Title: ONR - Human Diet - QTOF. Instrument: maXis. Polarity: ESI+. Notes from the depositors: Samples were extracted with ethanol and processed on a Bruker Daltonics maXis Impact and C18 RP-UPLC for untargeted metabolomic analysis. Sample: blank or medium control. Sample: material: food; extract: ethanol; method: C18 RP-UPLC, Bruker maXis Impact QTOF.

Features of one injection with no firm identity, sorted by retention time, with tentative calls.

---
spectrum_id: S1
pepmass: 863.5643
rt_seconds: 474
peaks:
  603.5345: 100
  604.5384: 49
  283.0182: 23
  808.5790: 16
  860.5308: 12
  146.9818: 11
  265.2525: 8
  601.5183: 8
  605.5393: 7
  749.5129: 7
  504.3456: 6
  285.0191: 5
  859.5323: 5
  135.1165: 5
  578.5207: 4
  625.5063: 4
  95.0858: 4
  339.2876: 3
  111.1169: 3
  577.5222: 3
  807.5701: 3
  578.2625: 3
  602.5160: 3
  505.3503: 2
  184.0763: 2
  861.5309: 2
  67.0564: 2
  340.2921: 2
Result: Ion C45H84O13P+, likely [M+H]+ of C45H83O13P; structure open.

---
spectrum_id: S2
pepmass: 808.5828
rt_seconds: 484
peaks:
  146.9815: 100  # C2H5NaO4P+
  808.5818: 94  # C44H84NNaO8P+ precursor
  625.5182: 64
  749.5107: 62  # C41H75NaO8P+ (C3H9N lost)
  184.0731: 54
  626.5201: 31
  750.5167: 30
  603.5385: 28  # C42H69NO+•
  623.5085: 14
  627.5225: 11
  806.5685: 10
  604.5402: 10
  751.5190: 8
  467.2451: 8
  265.2551: 8
  624.5079: 6  # C35H72NNaO4P+ (C9H12O4 lost)
  86.0974: 6  # C5H12N+
  628.5393: 6  # C35H76NNaO4P+ (C9H8O4 lost)
  97.1045: 5
  164.9911: 5
  747.5057: 5
  748.5095: 4
  601.5183: 4
  504.3396: 3
  341.3020: 3
Result: Ion formula C44H84NNaO8P+; adduct and structure open. Class: Glycerophospholipids. Estimated probability 0.95.

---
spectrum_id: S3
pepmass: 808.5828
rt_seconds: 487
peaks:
  808.5828: 100  # C44H84NNaO8P+ precursor
  146.9824: 80  # C2H5NaO4P+
  625.5161: 60
  749.5082: 46  # C41H75NaO8P+ (C3H9N lost)
  184.0734: 38
  603.5399: 27  # C42H69NO+•
  626.5184: 24
  750.5113: 23
  604.5401: 12
  806.5660: 12
  627.5245: 11
  86.0971: 9  # C5H12N+
  623.5052: 9  # C41H67O4+ (C3H17NNaO4P lost)
  751.5173: 8
  747.4911: 8
  467.2563: 6
  265.2544: 5
  601.5193: 5
  504.3473: 4  # C26H51NO6P+
  95.0843: 4
  624.5175: 4
  628.5521: 2
  748.4917: 2
  135.1198: 2
  185.0760: 2
  602.5252: 2
Result: Ion formula C44H84NNaO8P+; adduct and structure open. Class: Glycerophospholipids. This scan alone may not settle the call. Estimated probability 0.92.

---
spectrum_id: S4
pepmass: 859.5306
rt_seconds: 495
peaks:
  283.0198: 100  # C6H13NaO9P+
  603.5347: 92
  604.5380: 28
  859.5289: 21  # C43H81NaO13P+ precursor
  577.5231: 12
  265.2521: 11  # C18H33O+
  601.5187: 10
  504.3463: 10
  857.5086: 9
  578.5195: 7
  284.0224: 6
  184.0733: 5
  95.0857: 4  # C7H11+
  151.1480: 4  # C11H19+
  575.4982: 4
  265.0065: 4
  602.5145: 4
  263.2325: 4
  341.3047: 4
  121.1031: 3
  599.5037: 3
  617.5174: 3
  603.4794: 3
  339.2908: 3
  605.5449: 3
  149.1343: 3
  247.2406: 3
  618.4849: 3
Result: Best ion formula, uncertain: C43H81NaO13P+. Estimated probability 0.54.

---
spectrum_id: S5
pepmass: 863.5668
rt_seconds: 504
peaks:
  603.5358: 100  # C39H71O4+
  604.5402: 42
  283.0182: 22
  808.5796: 19
  605.5434: 8
  749.5112: 8  # C43H74O8P+ (C2H10O5 lost)
  601.5181: 7  # C39H69O4+
  504.3426: 6
  146.9820: 6
  265.2516: 5  # C18H33O+
  809.5815: 5
  860.5192: 5
  135.1159: 4  # C10H15+
  625.5222: 4
  284.0240: 4
  806.5729: 4
  149.1300: 3
  602.5206: 3
  339.2939: 3
  750.5016: 2
  109.1008: 2
  747.5081: 2
  577.5094: 2
  184.0726: 2
  267.2692: 2
Result: Ion C45H84O13P+, likely [M+H]+ of C45H83O13P; structure open. Estimated probability 0.78.

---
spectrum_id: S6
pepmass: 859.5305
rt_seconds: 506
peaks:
  603.5333: 100
  283.0187: 96  # C6H13NaO9P+
  604.5420: 22
  859.5271: 16  # C43H81NaO13P+ precursor
  577.5184: 14
  601.5212: 9  # C39H69O4+
  605.5507: 6
  284.0242: 5
  184.0714: 5
  504.3414: 5
  505.3487: 5  # C28H50NaO6+
  578.2697: 4
  263.2381: 4  # C18H31O+
  265.0050: 4
  265.2551: 4
  578.5217: 4
  602.5211: 4
  857.5107: 3
  121.1023: 3
  576.5010: 3
  283.9973: 3
  111.1141: 3
  135.1168: 3
  95.0846: 3
  146.9848: 3
  808.5804: 2
  137.1342: 2
  788.5362: 2
Result: Best ion formula, uncertain: C43H81NaO13P+. Estimated probability 0.54.

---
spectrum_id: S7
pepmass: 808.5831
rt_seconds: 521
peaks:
  146.9821: 100  # C2H5NaO4P+
  808.5833: 93  # C44H84NNaO8P+ precursor
  625.5174: 63
  749.5091: 55  # C41H75NaO8P+ (C3H9N lost)
  184.0733: 47
  603.5338: 28
  626.5170: 27
  750.5092: 25
  604.5410: 18
  86.0958: 13  # C5H12N+
  623.5011: 12
  806.5683: 10
  627.5348: 9
  747.4958: 7
  751.5240: 6  # C41H77NaO8P+ (C3H7N lost)
  624.5004: 5
  467.2569: 5
  601.5240: 5
  753.5912: 4
  504.3475: 4
  748.5045: 4
  694.5108: 4
  628.5323: 4
  147.9863: 3
  605.5363: 3
  185.0760: 3
  265.2508: 3
  445.2724: 3
Result: Ion formula C44H84NNaO8P+; adduct and structure open. Estimated probability 0.95.

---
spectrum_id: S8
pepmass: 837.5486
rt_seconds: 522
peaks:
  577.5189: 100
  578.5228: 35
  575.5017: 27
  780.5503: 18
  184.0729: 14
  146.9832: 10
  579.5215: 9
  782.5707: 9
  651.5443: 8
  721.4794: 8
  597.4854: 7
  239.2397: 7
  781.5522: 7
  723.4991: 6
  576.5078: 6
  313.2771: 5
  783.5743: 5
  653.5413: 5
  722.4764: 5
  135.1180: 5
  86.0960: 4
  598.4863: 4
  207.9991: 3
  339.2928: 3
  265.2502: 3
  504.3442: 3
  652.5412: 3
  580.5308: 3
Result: Tentatively the lipid PS 40:6 (C46H78NO10P, [M+H]+). What was isolated is the M+1 isotope of that ion. Estimated probability 0.63.

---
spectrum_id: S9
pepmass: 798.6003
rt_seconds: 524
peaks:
  184.0738: 100
  196.0736: 25  # C6H15NO4P+
  146.9820: 11
  798.6023: 5  # C45H85NO8P+ precursor
  625.5114: 5
  195.0018: 4
  544.3423: 4  # C28H51NO7P+
  654.5563: 4  # C39H77NO4P+ (C6H8O4 lost)
  796.5231: 4
  185.0759: 4
  504.3413: 4
  786.5949: 4
  599.5024: 3
  782.5676: 3
  749.5148: 3
  780.5471: 3
  478.3267: 2
  757.5098: 2
  626.5159: 2
  575.5022: 2
Result: Ion C45H85NO8P+, likely [M+H]+ of C45H84NO8P; structure open. Estimated probability 0.87.

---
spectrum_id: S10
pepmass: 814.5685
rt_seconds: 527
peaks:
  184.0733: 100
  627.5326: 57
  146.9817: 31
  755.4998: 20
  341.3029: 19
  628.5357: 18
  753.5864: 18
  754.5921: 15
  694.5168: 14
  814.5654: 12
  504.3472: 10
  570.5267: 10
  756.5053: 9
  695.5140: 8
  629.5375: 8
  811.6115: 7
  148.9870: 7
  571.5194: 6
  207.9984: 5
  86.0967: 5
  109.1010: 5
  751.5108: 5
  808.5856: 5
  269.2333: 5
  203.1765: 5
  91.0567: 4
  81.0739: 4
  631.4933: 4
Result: Formula: undetermined. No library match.

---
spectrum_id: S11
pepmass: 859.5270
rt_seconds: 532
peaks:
  603.5347: 100
  283.0176: 64
  604.5409: 32
  577.5208: 12  # C37H69O4+
  601.5162: 11  # C37H70NaO4+
  859.5205: 9
  284.0197: 8
  265.2542: 7
  578.5225: 7
  857.5122: 5
  109.1021: 4  # C8H13+
  135.1150: 4
  808.5777: 4
  341.3024: 4
  599.5029: 4
  746.4965: 3
  121.1009: 3
  263.2388: 3
  208.0019: 3
  163.1504: 3
  602.5109: 3
  184.0723: 3
  285.0219: 3
  97.1009: 3
  339.2924: 3
  146.9809: 3
  623.4966: 2
  478.3476: 2
Result: Best ion formula, uncertain: C43H81NaO13P+. Estimated probability 0.54.

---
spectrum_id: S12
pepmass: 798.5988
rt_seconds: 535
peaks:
  184.0734: 100
  196.0732: 22  # C6H15NO4P+
  185.0775: 11
  146.9829: 10
  625.5159: 4  # C34H74O7P+ (C11H11NO lost)
  798.5984: 4  # C45H85NO8P+ precursor
  197.0760: 4
  186.0794: 4
  603.5377: 4
  749.5047: 4
  796.5842: 4
  599.5042: 3
  783.5735: 3
  195.0040: 3
  504.3413: 3
  796.5107: 3
  597.4850: 3
  124.9989: 2
  750.5154: 2
  604.5314: 2
  784.6010: 2
  140.0701: 2
Result: Ion C45H85NO8P+, likely [M+H]+ of C45H84NO8P; structure open. Estimated probability 0.87.

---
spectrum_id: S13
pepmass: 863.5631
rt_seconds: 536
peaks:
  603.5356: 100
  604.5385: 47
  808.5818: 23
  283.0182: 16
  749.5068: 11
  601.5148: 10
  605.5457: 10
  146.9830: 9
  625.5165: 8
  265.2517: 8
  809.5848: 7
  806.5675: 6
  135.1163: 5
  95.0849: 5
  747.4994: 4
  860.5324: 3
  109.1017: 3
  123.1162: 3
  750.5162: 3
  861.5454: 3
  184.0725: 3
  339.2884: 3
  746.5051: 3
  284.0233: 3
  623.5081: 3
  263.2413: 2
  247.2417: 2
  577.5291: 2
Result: Ion C45H84O13P+, likely [M+H]+ of C45H83O13P; structure open.

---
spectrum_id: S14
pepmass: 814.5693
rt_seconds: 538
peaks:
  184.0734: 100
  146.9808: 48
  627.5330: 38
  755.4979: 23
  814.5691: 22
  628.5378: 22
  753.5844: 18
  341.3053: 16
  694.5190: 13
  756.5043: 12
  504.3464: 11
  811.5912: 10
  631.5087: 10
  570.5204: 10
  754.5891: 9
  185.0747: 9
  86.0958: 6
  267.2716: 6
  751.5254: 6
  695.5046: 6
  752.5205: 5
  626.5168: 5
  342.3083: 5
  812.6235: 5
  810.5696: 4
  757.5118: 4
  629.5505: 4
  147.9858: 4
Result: Losses from the precursor: C3H9N to 755.4979. Formula: undetermined. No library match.

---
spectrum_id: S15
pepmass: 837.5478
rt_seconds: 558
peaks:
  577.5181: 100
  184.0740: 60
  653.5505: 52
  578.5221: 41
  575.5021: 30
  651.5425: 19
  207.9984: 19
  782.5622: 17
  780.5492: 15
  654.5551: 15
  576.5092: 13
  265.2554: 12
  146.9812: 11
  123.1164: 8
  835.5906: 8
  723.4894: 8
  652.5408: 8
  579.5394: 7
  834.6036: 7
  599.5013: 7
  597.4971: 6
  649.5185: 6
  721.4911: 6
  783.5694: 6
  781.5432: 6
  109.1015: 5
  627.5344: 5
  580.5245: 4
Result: Formula: undetermined. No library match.

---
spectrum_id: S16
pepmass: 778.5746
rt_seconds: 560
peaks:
  184.0733: 100
  146.9815: 26
  597.4875: 12
  721.4810: 9
  599.5005: 8
  723.4951: 8
  387.2896: 7  # C25H39O3+
  575.5003: 5
  577.5193: 5  # C37H69O4+
  598.4926: 4
  724.4947: 3
  722.4808: 3
  600.5012: 2
  576.5125: 2
Result: Ion C45H81NO7P+, likely [M+H]+ of C45H80NO7P; structure open. Estimated probability 0.72.

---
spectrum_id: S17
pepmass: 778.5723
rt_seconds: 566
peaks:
  184.0734: 100
  146.9817: 24
  597.4818: 13
  387.2899: 12  # C25H39O3+
  723.4945: 10
  599.5018: 10  # C39H67O4+ (C6H14NO3P lost)
  721.4787: 9
  598.4920: 6
  86.0956: 4  # C5H12N+
  577.5186: 4  # C37H69O4+
  575.5045: 4
  722.4805: 3
  600.5036: 2
  95.0835: 2
  124.9994: 2
  724.5031: 2
Result: Ion C45H81NO7P+, likely [M+H]+ of C45H80NO7P; structure open. This scan alone may not settle the call. Estimated probability 0.70.

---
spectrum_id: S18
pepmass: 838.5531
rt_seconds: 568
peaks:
  184.0738: 100
  577.5182: 76
  653.5470: 45
  578.5219: 29
  575.5001: 23  # C35H68NaO4+
  782.5665: 22
  654.5493: 20
  651.5349: 14
  723.4927: 11  # C39H73NaO8P+ (C5H9NO2 lost)
  835.6029: 11
  207.9991: 10  # C3H8NNaO6P+
  341.3034: 9
  576.5104: 9
  780.5532: 9
  95.0872: 6
  262.0489: 6
  146.9821: 6  # C2H5NaO4P+
  239.2381: 6  # C16H31O+
  93.0692: 6  # C7H9+
  265.2487: 6
  652.5511: 5
  655.5541: 5
  781.5477: 5
  834.5953: 5
  185.0764: 5
  783.5670: 5
  131.0875: 4
  151.1482: 4  # C11H19+
Result: Best ion formula, uncertain: C44H82NNaO10P+. This ion alone may not settle the call. Estimated probability 0.76.

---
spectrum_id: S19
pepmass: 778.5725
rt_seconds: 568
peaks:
  184.0734: 100
  146.9820: 21
  723.4919: 10
  599.5021: 10  # C39H67O4+ (C6H14NO3P lost)
  387.2907: 9  # C25H39O3+
  597.4841: 8  # C32H70O7P+ (C13H11N lost)
  721.4742: 7
  577.5153: 4
  600.5003: 3
  575.5074: 3
  124.9998: 3
  722.4810: 3
  388.2935: 3
  392.2891: 2
  724.4932: 2
  598.4809: 2
Result: Ion C45H81NO7P+, likely [M+H]+ of C45H80NO7P; structure open. Estimated probability 0.73.
